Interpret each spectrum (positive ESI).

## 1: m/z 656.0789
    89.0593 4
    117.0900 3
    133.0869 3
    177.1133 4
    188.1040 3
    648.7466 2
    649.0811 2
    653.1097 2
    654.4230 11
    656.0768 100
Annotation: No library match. No confident formula. By mass alone: 89.0593 C4H9O2+. It comes off at 7.7 min.

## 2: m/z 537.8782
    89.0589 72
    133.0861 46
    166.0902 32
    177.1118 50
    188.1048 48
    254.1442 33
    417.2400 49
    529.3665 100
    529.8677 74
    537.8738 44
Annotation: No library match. No confident formula. By mass alone: 89.0589 C4H9O2+. It comes off at 7.5 min.

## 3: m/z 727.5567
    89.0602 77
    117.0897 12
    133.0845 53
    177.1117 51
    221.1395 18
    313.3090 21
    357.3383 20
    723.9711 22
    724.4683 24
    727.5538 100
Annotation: Ion formula probably C38H79O12+. A better scan would help confirm this. It comes off at 7.6 min.

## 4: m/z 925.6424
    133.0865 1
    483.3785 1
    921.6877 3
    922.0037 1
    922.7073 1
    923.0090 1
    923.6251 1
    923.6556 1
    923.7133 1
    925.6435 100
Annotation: Ion formula probably C46H94NaO16+. Another ion of the same compound would help confirm this. It comes off at 7.6 min.

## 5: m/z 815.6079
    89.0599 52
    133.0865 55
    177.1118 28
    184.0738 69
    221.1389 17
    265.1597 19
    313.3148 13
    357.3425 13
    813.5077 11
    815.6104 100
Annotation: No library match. No confident formula. By mass alone: 89.0599 C4H9O2+. It comes off at 7.6 min.

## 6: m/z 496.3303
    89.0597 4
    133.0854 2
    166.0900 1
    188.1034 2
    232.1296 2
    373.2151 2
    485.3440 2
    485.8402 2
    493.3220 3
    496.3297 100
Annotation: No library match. No confident formula. By mass alone: 89.0597 C4H9O2+. It comes off at 7.6 min.

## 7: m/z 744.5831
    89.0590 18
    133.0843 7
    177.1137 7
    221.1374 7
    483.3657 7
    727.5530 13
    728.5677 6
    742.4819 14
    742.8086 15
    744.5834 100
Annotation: Ion formula probably C38H82NO12+. It comes off at 7.7 min.

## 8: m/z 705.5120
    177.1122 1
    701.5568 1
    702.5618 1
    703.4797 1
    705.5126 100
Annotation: Ion formula probably C36H74NaO11+. Another ion of the same compound would help confirm this. It comes off at 7.7 min.

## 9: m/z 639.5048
    89.0606 37
    117.0910 7 <C6H13O2+>
    133.0852 49
    177.1107 26
    221.1384 13
    313.3124 20
    357.3342 14
    415.2552 10 <C18H39O10+>
    635.9163 13
    639.5070 100 <C34H71O10+ precursor>
Annotation: Ion formula probably C34H71O10+. A better scan would help confirm this. Confidence 0.78. It comes off at 7.7 min.
Chance of each structure for C34H70O10 [M+H]+: CCCCCCCCCCCCCCCCOCCOCCOCCOCCOCCOCCOCCOCCOCCO (0.15); CC(C)(C)OCCCCCCCCCCCCCCOCCOCCOCCOCCOCCOCCOCCOCCO (0.04); none of these (0.81)

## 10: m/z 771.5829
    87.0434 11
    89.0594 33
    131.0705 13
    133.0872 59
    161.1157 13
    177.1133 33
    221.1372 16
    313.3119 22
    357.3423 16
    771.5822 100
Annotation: Ion C40H83O13+, likely [M+H]+ of C40H82O13; structure open. It comes off at 7.6 min.

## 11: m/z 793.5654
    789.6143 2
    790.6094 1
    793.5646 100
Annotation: Ion formula probably C40H82NaO13+. Another ion of the same compound would help confirm this. It comes off at 7.6 min.

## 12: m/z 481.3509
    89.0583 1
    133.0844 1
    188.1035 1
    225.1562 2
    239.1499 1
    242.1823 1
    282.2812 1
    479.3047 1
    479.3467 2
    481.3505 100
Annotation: Composition C26H50NaO6+; not identified further. Another ion of the same compound would help confirm this. It comes off at 7.6 min.

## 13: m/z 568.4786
    89.0603 32
    117.0915 6 <C6H13O2+>
    133.0850 22
    177.1131 17
    313.3113 9
    327.1986 11
    551.4520 68 <C30H63O8+ (NH3 lost)>
    552.4523 27
    566.4786 6
    568.4798 100 <C30H66NO8+ precursor>
Annotation: Ion formula probably C30H66NO8+. Another ion of the same compound would help confirm this. Confidence 0.86. It comes off at 7.7 min.

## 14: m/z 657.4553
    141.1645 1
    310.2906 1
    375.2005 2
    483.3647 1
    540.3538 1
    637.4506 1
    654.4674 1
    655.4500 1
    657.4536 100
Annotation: Ion formula probably C34H66NaO10+. A better scan would help confirm this. It comes off at 7.5 min.

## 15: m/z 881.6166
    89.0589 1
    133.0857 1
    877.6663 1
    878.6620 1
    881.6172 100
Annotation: Ion formula probably C44H90NaO15+. Another ion of the same compound would help confirm this. It comes off at 7.6 min.

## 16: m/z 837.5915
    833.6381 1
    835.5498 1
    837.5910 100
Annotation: Ion formula probably C42H86NaO14+. Another ion of the same compound would help confirm this. It comes off at 7.6 min.

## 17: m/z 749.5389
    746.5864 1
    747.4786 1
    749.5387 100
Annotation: Ion formula probably C38H78NaO12+. Another ion of the same compound would help confirm this. It comes off at 7.7 min.

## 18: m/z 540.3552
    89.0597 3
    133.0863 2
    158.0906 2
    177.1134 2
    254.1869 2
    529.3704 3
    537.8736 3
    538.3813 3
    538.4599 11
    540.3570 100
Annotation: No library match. No confident formula. By mass alone: 89.0597 C4H9O2+. It comes off at 7.5 min.

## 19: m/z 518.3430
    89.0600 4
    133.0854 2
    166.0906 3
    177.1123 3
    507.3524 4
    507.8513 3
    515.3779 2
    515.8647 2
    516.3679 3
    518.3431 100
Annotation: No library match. No confident formula. By mass alone: 89.0600 C4H9O2+. It comes off at 7.5 min.

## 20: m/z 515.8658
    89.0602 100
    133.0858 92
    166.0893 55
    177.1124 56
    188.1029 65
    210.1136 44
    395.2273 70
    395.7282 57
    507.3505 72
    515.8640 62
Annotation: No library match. No confident formula. By mass alone: 89.0602 C4H9O2+. It comes off at 7.5 min.

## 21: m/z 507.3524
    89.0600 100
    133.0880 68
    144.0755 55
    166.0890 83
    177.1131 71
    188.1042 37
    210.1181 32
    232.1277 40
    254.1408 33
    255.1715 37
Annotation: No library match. No confident formula. By mass alone: 89.0600 C4H9O2+. It comes off at 7.5 min.

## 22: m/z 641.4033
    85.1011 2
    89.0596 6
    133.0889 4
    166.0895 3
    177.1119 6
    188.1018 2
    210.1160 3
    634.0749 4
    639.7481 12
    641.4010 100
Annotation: Ion formula probably C36H58NaO8+. A better scan would help confirm this. It comes off at 7.8 min.

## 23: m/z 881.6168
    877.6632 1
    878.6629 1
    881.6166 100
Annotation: Ion formula probably C44H90NaO15+. Another ion of the same compound would help confirm this. It comes off at 7.6 min.

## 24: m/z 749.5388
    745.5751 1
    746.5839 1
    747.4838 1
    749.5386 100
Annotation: Ion formula probably C38H78NaO12+. Another ion of the same compound would help confirm this. It comes off at 7.6 min.

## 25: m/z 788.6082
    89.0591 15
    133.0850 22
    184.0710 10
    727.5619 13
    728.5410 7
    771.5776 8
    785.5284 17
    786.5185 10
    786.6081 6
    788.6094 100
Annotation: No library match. No confident formula. By mass alone: 89.0591 C4H9O2+. It comes off at 7.6 min.

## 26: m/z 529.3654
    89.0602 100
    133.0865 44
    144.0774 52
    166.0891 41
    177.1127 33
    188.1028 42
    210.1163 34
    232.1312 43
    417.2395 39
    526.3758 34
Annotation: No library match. No confident formula. By mass alone: 89.0602 C4H9O2+. It comes off at 7.5 min.

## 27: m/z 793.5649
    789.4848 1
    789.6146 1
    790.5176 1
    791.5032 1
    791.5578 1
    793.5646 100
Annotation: Ion formula probably C40H82NaO13+. Another ion of the same compound would help confirm this. It comes off at 7.6 min.

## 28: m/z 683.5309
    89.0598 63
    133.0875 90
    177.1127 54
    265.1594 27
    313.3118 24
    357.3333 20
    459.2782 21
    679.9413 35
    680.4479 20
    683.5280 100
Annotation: Ion formula probably C36H75O11+. A better scan would help confirm this. It comes off at 7.7 min.

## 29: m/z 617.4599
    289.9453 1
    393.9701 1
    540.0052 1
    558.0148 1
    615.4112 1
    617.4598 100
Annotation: Ion formula probably C32H66NaO9+. Another ion of the same compound would help confirm this. It comes off at 7.7 min.

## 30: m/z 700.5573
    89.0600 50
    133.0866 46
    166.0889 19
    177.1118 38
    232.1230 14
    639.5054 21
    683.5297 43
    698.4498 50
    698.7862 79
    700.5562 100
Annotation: Ion formula probably C36H78NO11+. It comes off at 7.7 min.
